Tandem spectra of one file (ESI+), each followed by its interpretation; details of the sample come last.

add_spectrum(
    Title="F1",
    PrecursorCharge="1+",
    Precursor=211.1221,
    peaks=[(50.015, 29), (51.021, 85), (65.037, 55, "C5H5+"), (77.037, 100, "C6H5+"), (90.045, 31), (91.055, 34, "C7H7+"), (115.052, 24, "C9H7+ (loss of C5H8N2)"), (117.055, 24), (139.055, 41, "C11H7+ (loss of C3H8N2)"), (167.071, 33)]
)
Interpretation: Likely formula C14H14N2 ([M+H]+, ion C14H15N2+). RT 117 s.
Possible structures for C14H14N2 [M+H]+ (probability): N,N-diphenylaziridin-1-amine, c1ccc(N(c2ccccc2)N2CC2)cc1, p=0.07 | 2-ethenyl-1,1-diphenylhydrazine, C=CNN(c1ccccc1)c1ccccc1, p=0.05 | none of these, p=0.88

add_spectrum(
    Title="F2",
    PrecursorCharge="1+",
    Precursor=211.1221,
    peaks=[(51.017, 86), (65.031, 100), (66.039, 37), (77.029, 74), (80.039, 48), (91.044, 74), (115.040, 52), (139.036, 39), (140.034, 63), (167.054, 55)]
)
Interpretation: Tentative composition C14H15N2+. A better scan would help confirm this. Some main peaks are unassigned, so the spectrum may be mixed. RT 117 s.

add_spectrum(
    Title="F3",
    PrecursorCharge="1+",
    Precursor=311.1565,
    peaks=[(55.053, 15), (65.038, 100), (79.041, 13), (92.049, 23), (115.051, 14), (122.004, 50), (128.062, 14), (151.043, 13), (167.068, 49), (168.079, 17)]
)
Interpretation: Low-mass fragments fit 55.053 C4H7+. Formula: undetermined. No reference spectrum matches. RT 117 s.

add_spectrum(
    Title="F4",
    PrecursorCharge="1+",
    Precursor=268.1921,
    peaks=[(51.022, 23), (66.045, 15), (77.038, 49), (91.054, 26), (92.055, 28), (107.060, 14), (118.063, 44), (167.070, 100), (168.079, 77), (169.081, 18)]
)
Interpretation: Tentative formulas, best first: C15H26NO3+, score 0.32. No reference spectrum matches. RT 118 s.

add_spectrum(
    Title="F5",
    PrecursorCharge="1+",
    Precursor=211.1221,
    peaks=[(51.024, 37, "C4H3+"), (65.036, 72), (77.038, 79, "C6H5+"), (78.043, 34), (91.052, 100, "C7H7+"), (127.051, 30), (139.053, 31, "C11H7+ (loss of C3H8N2)"), (140.052, 34), (166.064, 31, "C12H8N+ (loss of C2H7N)"), (167.075, 28)]
)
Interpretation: Likely formula C14H14N2 ([M+H]+, ion C14H15N2+). A better scan would help confirm this. RT 118 s.

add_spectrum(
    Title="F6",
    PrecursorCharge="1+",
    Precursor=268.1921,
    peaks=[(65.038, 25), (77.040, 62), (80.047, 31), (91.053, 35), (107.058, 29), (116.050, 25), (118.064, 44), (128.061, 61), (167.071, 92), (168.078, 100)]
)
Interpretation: Formula: undetermined. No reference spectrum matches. RT 118 s.

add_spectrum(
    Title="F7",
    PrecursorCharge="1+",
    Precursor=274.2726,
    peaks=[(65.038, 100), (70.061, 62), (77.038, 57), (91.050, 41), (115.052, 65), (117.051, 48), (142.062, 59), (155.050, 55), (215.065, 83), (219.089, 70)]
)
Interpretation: Tentative composition C16H36NO2+. A better scan would help confirm this. Some main peaks are unassigned, so the spectrum may be mixed. RT 119 s.

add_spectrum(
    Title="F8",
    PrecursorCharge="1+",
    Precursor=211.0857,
    peaks=[(63.021, 55, "C5H3+"), (65.038, 34, "C5H5+"), (88.029, 23), (89.038, 98, "C7H5+"), (113.037, 72, "C9H5+ (loss of C4H6N2O)"), (114.044, 66), (115.053, 100, "C9H7+ (loss of C4H4N2O)"), (140.047, 48), (164.047, 36), (168.067, 24)]
)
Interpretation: Likely formula C13H10N2O ([M+H]+, ion C13H11N2O+). RT 119 s.

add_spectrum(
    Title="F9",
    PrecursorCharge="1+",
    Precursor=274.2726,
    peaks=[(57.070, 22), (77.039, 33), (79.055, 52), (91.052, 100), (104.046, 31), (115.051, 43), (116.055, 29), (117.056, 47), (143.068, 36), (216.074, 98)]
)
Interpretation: The ion is C16H36NO2+. A better scan would help confirm this. Some main peaks are unassigned, so the spectrum may be mixed. RT 119 s.

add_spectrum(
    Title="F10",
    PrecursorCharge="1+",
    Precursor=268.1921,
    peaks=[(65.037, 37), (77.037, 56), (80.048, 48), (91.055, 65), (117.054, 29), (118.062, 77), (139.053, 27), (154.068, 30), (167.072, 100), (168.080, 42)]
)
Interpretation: Low-mass fragments fit 117.054 C5H9O3+, 91.055 C7H7+. Often a marker: 91.055 (benzyl or tropylium); isomers are possible. Formula: undetermined. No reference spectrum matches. RT 119 s.

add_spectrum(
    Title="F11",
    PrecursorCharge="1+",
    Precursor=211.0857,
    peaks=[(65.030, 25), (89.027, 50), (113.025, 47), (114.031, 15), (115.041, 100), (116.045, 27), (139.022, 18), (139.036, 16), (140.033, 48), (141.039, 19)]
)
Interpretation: Tentative composition C13H11N2O+. A better scan would help confirm this. Some main peaks are unassigned, so the spectrum may be mixed. RT 120 s.

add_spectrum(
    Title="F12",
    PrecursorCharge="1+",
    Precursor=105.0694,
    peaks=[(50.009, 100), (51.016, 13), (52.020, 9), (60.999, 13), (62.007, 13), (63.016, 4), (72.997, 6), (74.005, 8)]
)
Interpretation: The ion is C8H9+. Some main peaks are unassigned, so the spectrum may be mixed. RT 120 s.

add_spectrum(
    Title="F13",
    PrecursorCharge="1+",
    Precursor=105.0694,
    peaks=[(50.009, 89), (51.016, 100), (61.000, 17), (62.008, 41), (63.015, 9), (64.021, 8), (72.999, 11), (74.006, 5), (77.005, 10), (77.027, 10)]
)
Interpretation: The ion is C8H9+. Some main peaks are unassigned, so the spectrum may be mixed. RT 121 s.

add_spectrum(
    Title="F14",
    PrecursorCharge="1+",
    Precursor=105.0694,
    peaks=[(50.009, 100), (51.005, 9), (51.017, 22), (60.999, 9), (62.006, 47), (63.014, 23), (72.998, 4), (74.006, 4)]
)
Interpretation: The ion is C8H9+. Some main peaks are unassigned, so the spectrum may be mixed. RT 121 s.

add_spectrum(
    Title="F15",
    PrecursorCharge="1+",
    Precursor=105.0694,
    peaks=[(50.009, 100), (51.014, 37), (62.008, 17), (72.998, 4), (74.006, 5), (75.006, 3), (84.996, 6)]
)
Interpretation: The ion is C8H9+. Some main peaks are unassigned, so the spectrum may be mixed. RT 121 s.

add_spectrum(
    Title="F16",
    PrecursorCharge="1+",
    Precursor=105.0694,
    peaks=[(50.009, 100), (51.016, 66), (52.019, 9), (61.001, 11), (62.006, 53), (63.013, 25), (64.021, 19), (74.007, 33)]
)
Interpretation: The ion is C8H9+. Some main peaks are unassigned, so the spectrum may be mixed. RT 122 s.

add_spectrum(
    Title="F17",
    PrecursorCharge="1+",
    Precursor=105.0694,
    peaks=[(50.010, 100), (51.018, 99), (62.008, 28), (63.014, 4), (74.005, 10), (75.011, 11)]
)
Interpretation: The ion is C8H9+. Some main peaks are unassigned, so the spectrum may be mixed. RT 122 s.

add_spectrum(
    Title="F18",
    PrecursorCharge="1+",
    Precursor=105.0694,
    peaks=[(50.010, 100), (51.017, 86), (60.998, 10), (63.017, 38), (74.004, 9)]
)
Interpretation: The ion is C8H9+. Some main peaks are unassigned, so the spectrum may be mixed. RT 123 s.

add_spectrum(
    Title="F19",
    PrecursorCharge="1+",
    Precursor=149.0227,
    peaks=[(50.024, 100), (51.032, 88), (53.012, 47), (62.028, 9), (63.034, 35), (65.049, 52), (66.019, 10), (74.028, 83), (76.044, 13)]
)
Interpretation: Tentative composition C8H5O3+. Some main peaks are unassigned, so the spectrum may be mixed. RT 125 s.

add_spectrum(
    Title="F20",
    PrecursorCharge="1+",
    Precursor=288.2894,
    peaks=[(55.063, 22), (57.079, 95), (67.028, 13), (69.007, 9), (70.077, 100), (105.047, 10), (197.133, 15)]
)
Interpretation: Tentative composition C17H38NO2+. A better scan would help confirm this. Some main peaks are unassigned, so the spectrum may be mixed. RT 125 s.

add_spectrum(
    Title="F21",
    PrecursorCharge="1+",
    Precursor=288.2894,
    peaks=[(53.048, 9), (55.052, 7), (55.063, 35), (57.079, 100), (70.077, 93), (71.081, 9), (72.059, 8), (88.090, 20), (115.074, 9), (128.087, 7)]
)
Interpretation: The ion is C17H38NO2+. A better scan would help confirm this. Some main peaks are unassigned, so the spectrum may be mixed. RT 125 s.

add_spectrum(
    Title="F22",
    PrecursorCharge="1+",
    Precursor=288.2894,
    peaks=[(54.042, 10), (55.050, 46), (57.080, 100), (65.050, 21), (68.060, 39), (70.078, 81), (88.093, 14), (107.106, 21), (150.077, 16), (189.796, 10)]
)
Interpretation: Tentative composition C17H38NO2+. A better scan would help confirm this. Some main peaks are unassigned, so the spectrum may be mixed. RT 126 s.

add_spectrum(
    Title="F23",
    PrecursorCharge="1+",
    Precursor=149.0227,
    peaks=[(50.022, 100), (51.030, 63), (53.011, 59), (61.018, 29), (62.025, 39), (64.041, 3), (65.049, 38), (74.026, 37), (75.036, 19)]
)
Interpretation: Tentative composition C8H5O3+. Some main peaks are unassigned, so the spectrum may be mixed. RT 126 s.

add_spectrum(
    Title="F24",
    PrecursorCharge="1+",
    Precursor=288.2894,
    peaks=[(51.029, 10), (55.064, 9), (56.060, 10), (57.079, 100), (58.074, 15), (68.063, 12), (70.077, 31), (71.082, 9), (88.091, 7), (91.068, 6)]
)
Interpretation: The ion is C17H38NO2+. A better scan would help confirm this. Some main peaks are unassigned, so the spectrum may be mixed. RT 127 s.

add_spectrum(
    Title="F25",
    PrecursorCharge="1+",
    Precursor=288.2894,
    peaks=[(55.040, 54), (56.047, 23), (57.069, 4, "C4H9+"), (65.036, 31), (70.066, 100, "C4H8N+"), (74.061, 24, "C3H8NO+"), (80.046, 42), (88.074, 25, "C4H10NO+"), (140.052, 26)]
)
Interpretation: Tentative composition C17H38NO2+. RT 128 s.
Possible structures for C17H34O2 [M+NH4]+ (probability): Isopropyl myristate, CCCCCCCCCCCCCC(=O)OC(C)C, p=0.30 | Methyl hexadecanoate, CCCCCCCCCCCCCCCC(=O)OC, p=0.07 | Isoamyl laurate, CCCCCCCCCCCC(=O)OCCC(C)C, p=0.05 | none of these, p=0.58

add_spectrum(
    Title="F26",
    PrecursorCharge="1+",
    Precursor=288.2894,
    peaks=[(54.034, 37, "C3H4N+"), (56.049, 8, "C3H6N+"), (57.071, 70, "C4H9+"), (58.063, 26), (70.064, 100, "C4H8N+"), (77.035, 33)]
)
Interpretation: Tentative composition C17H38NO2+. RT 129 s.
Possible structures for C17H34O2 [M+NH4]+ (probability): Isopropyl myristate, CCCCCCCCCCCCCC(=O)OC(C)C, p=0.14 | Ethyl pentadecanoate, CCCCCCCCCCCCCCC(=O)OCC, p=0.03 | none of these, p=0.83

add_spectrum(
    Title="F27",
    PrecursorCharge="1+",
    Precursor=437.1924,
    peaks=[(55.054, 44, "C4H7+"), (57.072, 80), (65.037, 38), (70.062, 55), (91.052, 100), (169.085, 39, "C9H13O3+"), (193.081, 33), (198.067, 51), (237.101, 27), (266.076, 29)]
)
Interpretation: Tentative composition C24H30NaO6+. A better scan would help confirm this. RT 132 s.
Possible structures for C24H30O6 [M+Na]+ (probability): Eplerenone, COC(=O)C1CC2=CC(=O)CCC2(C)C23OC2CC2(C)C(CCC24CCC(=O)O4)C13, p=0.24 | none of these, p=0.76

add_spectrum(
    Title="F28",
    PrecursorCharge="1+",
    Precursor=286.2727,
    peaks=[(55.056, 18), (57.069, 100, "C4H9+"), (58.064, 46, "C3H8N+"), (68.047, 28), (70.063, 62, "C4H8N+"), (112.074, 27, "C6H10NO+"), (116.055, 22), (142.061, 47), (153.048, 23), (240.066, 21)]
)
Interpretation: Likely formula C17H35NO2 ([M+H]+, ion C17H36NO2+). RT 132 s.

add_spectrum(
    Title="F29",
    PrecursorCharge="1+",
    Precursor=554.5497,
    peaks=[(55.055, 9, "C4H7+"), (57.069, 100, "C4H9+"), (68.996, 5, "C3HO2+"), (69.069, 6, "C5H9+"), (70.064, 28), (71.085, 27, "C5H11+"), (81.068, 9), (88.075, 27), (95.085, 5, "C7H11+"), (102.090, 7)]
)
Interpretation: Tentative composition C35H72NO3+. RT 135 s.

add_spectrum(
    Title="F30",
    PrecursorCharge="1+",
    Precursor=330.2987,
    peaks=[(57.070, 38, "C4H9+"), (58.064, 16, "C3H8N+"), (70.065, 51, "C4H8N+"), (71.083, 19), (81.069, 16, "C6H9+"), (87.044, 100, "C4H7O2+"), (91.052, 21), (128.059, 36), (150.025, 14), (200.093, 14)]
)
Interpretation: Tentative composition C19H40NO3+. RT 135 s.

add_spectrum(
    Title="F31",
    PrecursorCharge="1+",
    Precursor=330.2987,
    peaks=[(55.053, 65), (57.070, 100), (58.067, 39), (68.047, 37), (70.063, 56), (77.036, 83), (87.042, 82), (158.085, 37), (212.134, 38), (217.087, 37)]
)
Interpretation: Tentative composition C19H40NO3+. Some main peaks are unassigned, so the spectrum may be mixed. RT 136 s.

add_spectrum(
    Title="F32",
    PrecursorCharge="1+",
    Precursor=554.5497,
    peaks=[(55.053, 24, "C4H7+"), (57.069, 100, "C4H9+"), (69.070, 9, "C5H9+"), (70.065, 59), (71.085, 37, "C5H11+"), (81.069, 11, "C6H9+"), (83.082, 9), (85.098, 9), (88.075, 44), (102.089, 13)]
)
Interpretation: Tentative composition C35H72NO3+. RT 136 s.

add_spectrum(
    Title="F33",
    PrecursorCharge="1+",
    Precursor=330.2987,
    peaks=[(55.053, 9, "C4H7+"), (57.069, 19, "C4H9+"), (58.064, 11, "C3H8N+"), (68.047, 5), (70.065, 9, "C4H8N+"), (74.056, 8), (79.053, 7, "C6H7+"), (87.043, 100, "C4H7O2+"), (88.051, 6), (91.054, 10, "C7H7+")]
)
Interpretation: Tentative composition C19H40NO3+. RT 137 s.

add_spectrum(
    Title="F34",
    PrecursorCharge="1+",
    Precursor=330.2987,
    peaks=[(55.040, 18), (55.053, 30, "C4H7+"), (57.069, 62, "C4H9+"), (58.064, 18, "C3H8N+"), (70.066, 27, "C4H8N+"), (87.043, 100, "C4H7O2+"), (88.046, 23), (105.071, 24, "C8H9+"), (154.066, 19), (182.090, 17)]
)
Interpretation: Tentative composition C19H40NO3+. RT 138 s.
Possible structures (probability): 12-propoxydodecyl 2-methylprop-2-enoate, C=C(C)C(=O)OCCCCCCCCCCCCOCCC as [M+NH4]+, p=0.05 | Penaresidin A, CCC(C)C(O)CCCCCCCCCCC1NC(CO)C1O as [M+H]+, p=0.04 | 13-ethoxytridecyl 2-methylprop-2-enoate, C=C(C)C(=O)OCCCCCCCCCCCCCOCC as [M+NH4]+, p=0.04 | 14-hydroxypentadecyl 2-methylprop-2-enoate, C=C(C)C(=O)OCCCCCCCCCCCCCC(C)O as [M+NH4]+, p=0.03 | 7-octoxyheptyl 2-methylprop-2-enoate, C=C(C)C(=O)OCCCCCCCOCCCCCCCC as [M+NH4]+, p=0.03 | none of these, p=0.81

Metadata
Organism: Antarctic bacteria
Acquired on: Agilent QTOF
Sample metadata: medium: IMA
Data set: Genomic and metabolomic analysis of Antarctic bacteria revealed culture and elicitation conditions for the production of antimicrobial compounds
Keywords: Metabolome, Antarctic, Bacteria
